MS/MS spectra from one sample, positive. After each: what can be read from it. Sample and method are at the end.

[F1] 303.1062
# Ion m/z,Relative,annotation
81.0336,17,C5H5O+
99.0440,14,C5H7O2+
101.0597,100,C5H9O2+
109.0284,11,C6H5O2+
127.0389,17,C6H7O3+
134.0811,21,
143.1179,23,
213.0393,14,C9H9O6+ (C4H10O2 lost)
285.0961,10,C13H17O7+ (H2O lost)
303.1059,24,C13H19O8+ precursor
Annotation: Tentative composition C13H19O8+. Another ion of the same compound would help confirm this. RT = 38 s

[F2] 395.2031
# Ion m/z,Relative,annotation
86.0965,13,C5H12N+
110.0601,11,C6H8NO+
132.1020,14,C6H14NO2+
136.0393,12,C7H6NO2+
215.1392,12,C10H19N2O3+
233.1497,8,C10H21N2O4+
311.1594,100,C15H23N2O5+ (CH8O4 lost)
312.1626,23,
341.1708,16,C16H25N2O6+ (3 H2O lost)
359.1813,14,C16H27N2O7+ (2 H2O lost)
Annotation: C16H31N2O9+; most likely C16H30N2O9 as [M+H]+. No structure assigned. Class: Carboxylic acids and derivatives. RT = 39 s

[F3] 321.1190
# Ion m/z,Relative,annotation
81.0337,50,C5H5O+
84.0445,9,
85.0285,49,C4H5O2+
87.0077,12,C3H3O3+
97.0284,35,C5H5O2+
99.0441,32,C5H7O2+
101.0597,66,C5H9O2+
109.0284,51,C6H5O2+
127.0390,100,C6H7O3+
231.0496,17,C9H11O7+ (C4H10O2 lost)
Annotation: C13H21O9+; most likely C13H20O9 as [M+H]+. No structure assigned. RT = 41 s

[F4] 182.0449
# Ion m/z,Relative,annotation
81.0337,6,C5H5O+
113.9637,18,
131.9742,8,
136.0393,86,C7H6NO2+ (CH2O2 lost)
137.0431,8,
137.0596,12,
159.9691,4,
164.0342,100,C8H6NO3+ (H2O lost)
165.0378,11,
182.0447,5,C8H8NO4+ precursor
Annotation: Likely DIBOA, O=C1C(O)Oc2ccccc2N1O or a close isomer (C8H7NO4, [M+H]+). RT = 42 s.
Possible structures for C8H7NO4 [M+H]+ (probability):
- DIBOA, O=C1C(O)Oc2ccccc2N1O 0.47
- O=C1Nc2ccc(O)cc2OC1O 0.04
- none of these 0.49

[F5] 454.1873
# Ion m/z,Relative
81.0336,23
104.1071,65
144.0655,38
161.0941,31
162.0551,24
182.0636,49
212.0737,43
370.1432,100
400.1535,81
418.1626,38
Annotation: Small ions: 144.0655 C6H10NO3+, 104.1071 C5H14NO+, 81.0336 C5H5O+. Often a marker: 104.1071 (choline); isomers are possible. No formula scored well. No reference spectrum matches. RT = 42 s

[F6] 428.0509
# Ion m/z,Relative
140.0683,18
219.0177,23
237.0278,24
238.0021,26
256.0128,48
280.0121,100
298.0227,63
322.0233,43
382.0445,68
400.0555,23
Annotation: Likely metal adduct ion. RT = 43 s

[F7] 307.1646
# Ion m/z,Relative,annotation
84.0808,2,C5H10N+
128.1070,1,C7H14NO+
216.1018,2,C13H14NO2+ (C3H9NO2 lost)
261.1595,27,C15H21N2O2+ (CH2O2 lost)
262.1067,1,
262.1628,6,
307.1645,100,C16H23N2O4+ precursor
Annotation: Tentative composition C16H23N2O4+. This scan alone may not settle the call. RT = 46 s

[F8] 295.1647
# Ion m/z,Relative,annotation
86.0965,44,C5H12N+
87.0998,3,
107.0491,4,C7H7O+
134.0600,3,C8H8NO+
136.0758,3,C8H10NO+
162.0914,6,C10H12NO+
190.0862,5,C11H12NO2+
208.0969,3,C11H14NO3+ (C4H9NO lost)
249.1597,4,C14H21N2O2+ (CH2O2 lost)
295.1647,100,C15H23N2O4+ precursor
Annotation: [M+H]+ of C15H22N2O4; a weak lead is Ile-Tyr, CCC(C)C(N)C(=O)NC(Cc1ccc(O)cc1)C(=O)O or something close to it. Class: Carboxylic acids and derivatives. RT = 46 s.
Possible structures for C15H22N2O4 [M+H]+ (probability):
- H-Leu-Tyr-OH, CC(C)CC(N)C(=O)NC(Cc1ccc(O)cc1)C(=O)O 0.15
- Ile-Tyr, CCC(C)C(N)C(=O)NC(Cc1ccc(O)cc1)C(=O)O 0.05
- none of these 0.80

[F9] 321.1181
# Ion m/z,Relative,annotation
81.0336,47,C5H5O+
85.0285,47,C4H5O2+
87.0078,11,C3H3O3+
97.0285,36,C5H5O2+
99.0441,29,C5H7O2+
101.0598,43,C5H9O2+
109.0284,47,C6H5O2+
111.0454,8,
127.0390,100,C6H7O3+
231.0498,22,C9H11O7+ (C4H10O2 lost)
Annotation: C13H21O9+; most likely C13H20O9 as [M+H]+. No structure assigned. RT = 47 s

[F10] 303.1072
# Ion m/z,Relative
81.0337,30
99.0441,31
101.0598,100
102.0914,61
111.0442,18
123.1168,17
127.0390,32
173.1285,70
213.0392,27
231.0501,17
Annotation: Small ions: 127.0390 C6H7O3+, 111.0442 C6H7O2+, 102.0914 C5H12NO+, 101.0598 C5H9O2+, 99.0441 C5H7O2+, 81.0337 C5H5O+. No formula scored well. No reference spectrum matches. RT = 49 s

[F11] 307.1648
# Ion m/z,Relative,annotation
84.0809,3,C5H10N+
100.1121,6,C6H14N+
128.1070,2,C7H14NO+
144.1018,2,C7H14NO2+
146.0605,1,C9H8NO+
216.1021,2,C13H14NO2+ (C3H9NO2 lost)
261.1595,26,C15H21N2O2+ (CH2O2 lost)
262.1628,5,
272.1490,1,
307.1646,100,C16H23N2O4+ precursor
Annotation: Tentative composition C16H23N2O4+. This scan alone may not settle the call. RT = 52 s

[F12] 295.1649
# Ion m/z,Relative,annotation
85.0286,7,C4H5O2+
86.0965,6,C5H12N+
134.0601,100,C8H8NO+
135.0635,5,
146.0599,5,C9H8NO+
158.0602,8,C10H8NO+
176.0706,6,C10H10NO2+
200.0706,5,C12H10NO2+ (C3H13NO2 lost)
235.0796,6,
295.1647,81,C15H23N2O4+ precursor
Annotation: C15H23N2O4+; most likely C15H22N2O4 as [M+H]+. No structure assigned. This scan alone may not settle the call. RT = 52 s

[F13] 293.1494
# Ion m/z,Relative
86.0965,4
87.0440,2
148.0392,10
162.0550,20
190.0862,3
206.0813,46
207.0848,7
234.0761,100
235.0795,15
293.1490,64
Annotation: Neutral losses: C3H9N to 234.0761. Tentative formulas, best first: C15H21N2O4+, score 0.39. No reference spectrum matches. RT = 52 s

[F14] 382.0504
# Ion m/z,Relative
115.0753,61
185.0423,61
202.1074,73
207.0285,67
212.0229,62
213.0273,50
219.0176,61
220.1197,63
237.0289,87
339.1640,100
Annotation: No formula scored well. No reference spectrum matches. RT = 52 s

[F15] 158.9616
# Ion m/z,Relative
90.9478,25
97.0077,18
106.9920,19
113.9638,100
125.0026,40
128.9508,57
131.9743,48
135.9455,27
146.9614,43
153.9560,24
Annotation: Likely inorganic or metal-containing ion. RT = 53 s

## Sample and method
Organism: Zea mays with Bacillus subtilis
Mass spectrometer: Q-Exactive
Preparation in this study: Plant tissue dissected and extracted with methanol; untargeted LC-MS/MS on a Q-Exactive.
Treatment: Bacillus subtilis inoculation
Extract: methanol
Material: corn plant tissue
Dataset: Corn-Bacillus Interaction V
Repository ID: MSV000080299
